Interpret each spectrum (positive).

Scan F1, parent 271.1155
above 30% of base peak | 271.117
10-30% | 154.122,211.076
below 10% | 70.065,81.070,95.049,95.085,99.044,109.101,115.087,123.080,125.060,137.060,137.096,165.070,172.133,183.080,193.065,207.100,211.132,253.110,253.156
Precursor loses CH2O2 + H2O to 207.100. Low-mass fragments fit 137.060 C8H9O2+, 123.080 C8H11O+, 115.087 C5H11N2O+, 109.101 C8H13+, 99.044 C5H7O2+, 95.085 C7H11+, 95.049 C6H7O+, 81.070 C6H9+, 70.065 C4H8N+. Formula: undetermined. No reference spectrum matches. RT 2.7 min.

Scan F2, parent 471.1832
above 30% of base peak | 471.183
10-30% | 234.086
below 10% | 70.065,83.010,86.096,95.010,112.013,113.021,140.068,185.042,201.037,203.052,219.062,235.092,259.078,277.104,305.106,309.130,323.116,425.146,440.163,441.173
Precursor loses CH2O to 441.173. Low-mass fragments fit 86.096 C5H12N+, 70.065 C4H8N+. Formula: undetermined. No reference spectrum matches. RT 2.6 min.

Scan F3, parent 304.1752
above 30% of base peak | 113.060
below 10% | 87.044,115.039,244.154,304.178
[M+NH4]+ of C14H22O6; a weak lead is C=C(C)C(=O)OCCOCCOCCOC(=O)C(=C)C or something close to it. RT 2.5 min.
Annotated peaks: 87.044 C4H7O2+ | 113.060 C6H9O2+ | 115.039 C5H7O3+ | 244.154 C12H22NO4+ | 304.178 C14H26NO6+ (precursor)
Ranked candidates for C14H22O6 [M+NH4]+: C=C(C)C(=O)OCCOCCOCCOC(=O)C(=C)C 0.41 | something else 0.59

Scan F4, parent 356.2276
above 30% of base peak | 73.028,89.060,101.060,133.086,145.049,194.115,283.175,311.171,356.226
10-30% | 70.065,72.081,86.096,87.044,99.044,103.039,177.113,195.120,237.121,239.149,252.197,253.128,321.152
Ion formula probably C15H34NO8+. RT 2.6 min.
Annotated peaks: 73.028 C3H5O2+ | 87.044 C4H7O2+ | 89.060 C4H9O2+ | 99.044 C5H7O2+ | 101.060 C5H9O2+ | 103.039 C4H7O3+ | 133.086 C6H13O3+ | 145.049 C6H9O4+ | 177.113 C8H17O4+ | 239.149 C10H23O6+ | 253.128 C10H21O7+ | 283.175 C12H27O7+ | 311.171 C13H27O8+ | 356.226 C15H34NO8+ (precursor)

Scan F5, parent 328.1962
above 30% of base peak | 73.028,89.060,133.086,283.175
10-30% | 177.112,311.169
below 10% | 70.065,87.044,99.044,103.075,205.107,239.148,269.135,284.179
[M+NH4]+ of C13H26O8, probably O=COCCOCCOCCOCCOCCOCCO. Class: Carboxylic acids and derivatives. RT 2.6 min.
Annotated peaks: 73.028 C3H5O2+ | 87.044 C4H7O2+ | 89.060 C4H9O2+ (piece *CCOCCO) | 99.044 C5H7O2+ | 103.075 C5H11O2+ | 133.086 C6H13O3+ (piece *CCOCCOCCO) | 177.112 C8H17O4+ (piece *CCOCCOCCOCCO) | 239.148 C10H23O6+ | 283.175 C12H27O7+ | 311.169 C13H27O8+
Ranked candidates for C13H26O8 [M+NH4]+: O=COCCOCCOCCOCCOCCOCCO 0.74 | something else 0.26

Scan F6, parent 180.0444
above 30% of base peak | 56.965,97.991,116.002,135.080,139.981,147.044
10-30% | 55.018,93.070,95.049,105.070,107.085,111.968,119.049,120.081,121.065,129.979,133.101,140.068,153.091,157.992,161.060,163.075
Low-mass fragments fit 105.070 C8H9+, 55.018 C3H3O+. Formula: undetermined. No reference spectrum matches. RT 2.6 min.

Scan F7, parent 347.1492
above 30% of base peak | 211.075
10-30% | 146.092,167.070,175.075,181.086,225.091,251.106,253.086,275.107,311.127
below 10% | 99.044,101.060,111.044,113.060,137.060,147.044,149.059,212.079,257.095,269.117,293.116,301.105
[M+H]+ of C19H22O6; a weak lead is Oc1ccc2cc1-c1cc(ccc1O)CC(O)C(O)CC(O)C(O)C2 or something close to it. RT 2.6 min.
Annotated peaks: 99.044 C5H7O2+ | 101.060 C5H9O2+ | 111.044 C6H7O2+ | 113.060 C6H9O2+ | 137.060 C8H9O2+ | 147.044 C9H7O2+ | 149.059 C9H9O2+ | 167.070 C9H11O3+ | 175.075 C11H11O2+ | 181.086 C10H13O3+ | 211.075 C14H11O2+ | 225.091 C15H13O2+ | 251.106 C17H15O2+ | 253.086 C16H13O3+ | 257.095 C19H13O+ | 269.117 C17H17O3+ | 275.107 C19H15O2+ | 293.116 C19H17O3+ | 311.127 C19H19O4+
Ranked candidates for C19H22O6 [M+H]+: Oc1ccc2cc1-c1cc(ccc1O)CC(O)C(O)CC(O)C(O)C2 0.35 | Oc1ccc2cc1-c1cc(ccc1O)CC(O)C(O)C(O)CC(O)C2 0.08 | something else 0.57

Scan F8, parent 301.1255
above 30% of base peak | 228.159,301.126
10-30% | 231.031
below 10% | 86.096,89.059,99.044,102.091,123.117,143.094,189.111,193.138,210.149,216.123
Ion formula probably C12H22NaO7+. Another ion of the same compound would help confirm this. RT 2.5 min.

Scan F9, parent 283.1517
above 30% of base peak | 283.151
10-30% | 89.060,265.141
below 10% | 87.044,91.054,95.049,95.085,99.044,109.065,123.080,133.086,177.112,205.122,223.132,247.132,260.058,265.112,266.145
Ion formula probably C13H24NaO5+. A better scan would help confirm this. RT 2.6 min.
Annotated peaks: 87.044 C4H7O2+ | 89.060 C4H9O2+ | 91.054 C7H7+ | 95.049 C6H7O+ | 95.085 C7H11+ | 99.044 C5H7O2+ | 109.065 C7H9O+ | 123.080 C8H11O+ | 133.086 C6H13O3+ | 177.112 C8H17O4+ | 205.122 C13H17O2+ | 265.141 C13H22NaO4+ | 283.151 C13H24NaO5+ (precursor)

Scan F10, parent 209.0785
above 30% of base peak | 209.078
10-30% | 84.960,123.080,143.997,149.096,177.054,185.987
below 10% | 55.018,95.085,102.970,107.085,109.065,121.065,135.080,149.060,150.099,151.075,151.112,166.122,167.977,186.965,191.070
Ion formula probably C9H14NaO4+. RT 2.5 min.

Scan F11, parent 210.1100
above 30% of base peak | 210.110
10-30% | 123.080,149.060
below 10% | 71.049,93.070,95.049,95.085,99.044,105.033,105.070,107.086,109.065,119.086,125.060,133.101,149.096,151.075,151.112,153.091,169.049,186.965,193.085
Ion formula C9H17NNaO3+; adduct and structure open. Another ion of the same compound would help confirm this. RT 2.7 min.
Annotated peaks: 71.049 C4H7O+ | 93.070 C7H9+ | 95.049 C6H7O+ | 95.085 C7H11+ | 99.044 C5H7O2+ | 105.033 C7H5O+ | 105.070 C8H9+ | 107.086 C8H11+ | 109.065 C7H9O+ | 119.086 C9H11+ | 123.080 C8H11O+ | 125.060 C7H9O2+ | 151.075 C9H11O2+ | 153.091 C9H13O2+ | 210.110 C9H17NNaO3+ (precursor)

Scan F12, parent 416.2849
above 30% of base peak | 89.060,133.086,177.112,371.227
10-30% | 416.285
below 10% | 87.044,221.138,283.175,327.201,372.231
Likely formula C18H38O9 ([M+NH4]+, ion C18H42NO9+). RT 2.6 min.
Annotated peaks: 87.044 C4H7O2+ | 89.060 C4H9O2+ | 133.086 C6H13O3+ | 177.112 C8H17O4+ | 221.138 C10H21O5+ | 283.175 C12H27O7+ | 327.201 C14H31O8+ | 371.227 C16H35O9+ | 416.285 C18H42NO9+ (precursor)
Ranked candidates for C18H38O9 [M+NH4]+: 3,6,9,12,15,18,21,24-octaoxahexacosan-1-ol, CCOCCOCCOCCOCCOCCOCCOCCOCCO 0.41 | something else 0.59

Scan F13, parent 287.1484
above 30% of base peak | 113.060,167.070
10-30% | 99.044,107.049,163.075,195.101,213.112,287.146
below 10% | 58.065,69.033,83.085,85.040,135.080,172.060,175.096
[M+H]+ of C14H22O6; best candidate, uncertain: C=C(C)C(=O)OCCOCCOCCOC(=O)C(=C)C. A better scan would help confirm this. RT 2.6 min.
Annotated peaks: 69.033 C4H5O+ | 83.085 C6H11+ | 99.044 C5H7O2+ | 107.049 C7H7O+ | 113.060 C6H9O2+ | 135.080 C9H11O+ | 167.070 C9H11O3+ | 175.096 C8H15O4+ | 195.101 C11H15O3+ | 213.112 C11H17O4+ | 287.146 C14H23O6+ (precursor)
Ranked candidates for C14H22O6 [M+H]+: C=C(C)C(=O)OCCOCCOCCOC(=O)C(=C)C 0.62 | something else 0.38

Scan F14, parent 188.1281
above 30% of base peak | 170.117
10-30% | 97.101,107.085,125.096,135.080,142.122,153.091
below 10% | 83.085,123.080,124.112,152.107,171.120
[M+H]+ of C9H17NO3; best candidate, uncertain: 9-amino-9-oxononanoic acid, NC(=O)CCCCCCCC(=O)O. RT 2.6 min.
Annotated peaks: 83.085 C6H11+ | 97.101 C7H13+ | 107.085 C8H11+ | 123.080 C8H11O+ | 124.112 C8H14N+ | 125.096 C8H13O+ | 135.080 C9H11O+ | 142.122 C8H16NO+ | 152.107 C9H14NO+ | 153.091 C9H13O2+ | 170.117 C9H16NO2+
Ranked candidates for C9H17NO3 [M+H]+: 9-amino-9-oxononanoic acid, NC(=O)CCCCCCCC(=O)O 0.52 | 8-amino-7-oxononanoic acid, CC(N)C(=O)CCCCCC(=O)O 0.07 | 8-amino-2-methyl-8-oxooctanoic acid, CC(CCCCCC(N)=O)C(=O)O 0.05 | something else 0.36

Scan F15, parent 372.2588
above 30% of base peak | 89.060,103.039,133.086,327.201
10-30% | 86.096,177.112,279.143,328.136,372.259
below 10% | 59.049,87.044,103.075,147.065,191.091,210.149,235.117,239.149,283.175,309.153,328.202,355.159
Likely formula C16H34O8 ([M+NH4]+, ion C16H38NO8+). RT 2.5 min.
Annotated peaks: 59.049 C3H7O+ | 87.044 C4H7O2+ | 89.060 C4H9O2+ | 103.039 C4H7O3+ | 103.075 C5H11O2+ | 133.086 C6H13O3+ | 147.065 C6H11O4+ | 177.112 C8H17O4+ | 191.091 C8H15O5+ | 239.149 C10H23O6+ | 283.175 C12H27O7+ | 327.201 C14H31O8+ | 372.259 C16H38NO8+ (precursor)
Ranked candidates for C16H34O8 [M+NH4]+: CCOCCOCCOCCOCCOCCOCCOCCO 0.13 | something else 0.87

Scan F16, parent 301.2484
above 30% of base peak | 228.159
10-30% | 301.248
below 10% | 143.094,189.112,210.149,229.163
Ranked ion formulas (unconfirmed): C16H33N2O3+ 0.15. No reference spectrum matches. RT 2.5 min.

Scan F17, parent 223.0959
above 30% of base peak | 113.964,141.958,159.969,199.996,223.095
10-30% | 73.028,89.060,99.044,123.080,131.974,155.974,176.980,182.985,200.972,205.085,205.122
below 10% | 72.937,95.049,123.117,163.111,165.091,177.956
Ion formula probably C12H15O4+. Another ion of the same compound would help confirm this. Much of the strong signal is not assigned to this ion. RT 2.5 min.

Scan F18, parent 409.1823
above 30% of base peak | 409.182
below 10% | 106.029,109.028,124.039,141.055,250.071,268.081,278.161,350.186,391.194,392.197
Ion formula probably C16H34KO9+. Another ion of the same compound would help confirm this. RT 2.6 min.

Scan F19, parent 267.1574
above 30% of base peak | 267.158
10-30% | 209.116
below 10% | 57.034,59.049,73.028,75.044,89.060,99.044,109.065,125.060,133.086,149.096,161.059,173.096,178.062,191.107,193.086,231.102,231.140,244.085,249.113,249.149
Low-mass fragments fit 149.096 C10H13O+, 133.086 C6H13O3+, 125.060 C7H9O2+, 109.065 C7H9O+, 99.044 C5H7O2+, 89.060 C4H9O2+, 75.044 C3H7O2+, 73.028 C3H5O2+, 59.049 C3H7O+, 57.034 C3H5O+. Formula: undetermined. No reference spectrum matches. RT 2.7 min.

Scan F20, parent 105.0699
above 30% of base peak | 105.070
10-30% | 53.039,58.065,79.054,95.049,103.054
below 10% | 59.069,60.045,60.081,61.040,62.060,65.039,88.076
Ion formula C8H9+; adduct and structure open. May be an in-source fragment. RT 2.5 min.

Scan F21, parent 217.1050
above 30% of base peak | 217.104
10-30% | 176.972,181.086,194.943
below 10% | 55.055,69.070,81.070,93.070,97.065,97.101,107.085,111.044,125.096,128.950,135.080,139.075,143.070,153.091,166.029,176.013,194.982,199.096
Ion formula probably C8H18NaO5+. A better scan would help confirm this. RT 2.6 min.

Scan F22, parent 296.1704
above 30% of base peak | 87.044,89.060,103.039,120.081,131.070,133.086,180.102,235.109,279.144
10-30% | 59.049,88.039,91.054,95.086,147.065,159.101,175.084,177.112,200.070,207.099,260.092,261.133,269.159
Ion formula probably C12H26NO7+. RT 2.5 min.
Annotated peaks: 59.049 C3H7O+ | 87.044 C4H7O2+ | 89.060 C4H9O2+ | 91.054 C7H7+ | 95.086 C7H11+ | 103.039 C4H7O3+ | 131.070 C6H11O3+ | 133.086 C6H13O3+ | 147.065 C6H11O4+ | 159.101 C8H15O3+ | 177.112 C8H17O4+ | 180.102 C10H14NO2+ | 261.133 C12H21O6+ | 269.159 C11H25O7+ | 279.144 C12H23O7+

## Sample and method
Source given for the study: built environment
MS platform: Q Exactive
Study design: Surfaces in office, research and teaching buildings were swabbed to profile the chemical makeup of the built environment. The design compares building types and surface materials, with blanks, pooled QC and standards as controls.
Extract: 50% ethanol
Surface location: stair_handrail
Method: C18 positive ESI Q Exactive Plus
Setting: research building
Material: metal surface swab
Study: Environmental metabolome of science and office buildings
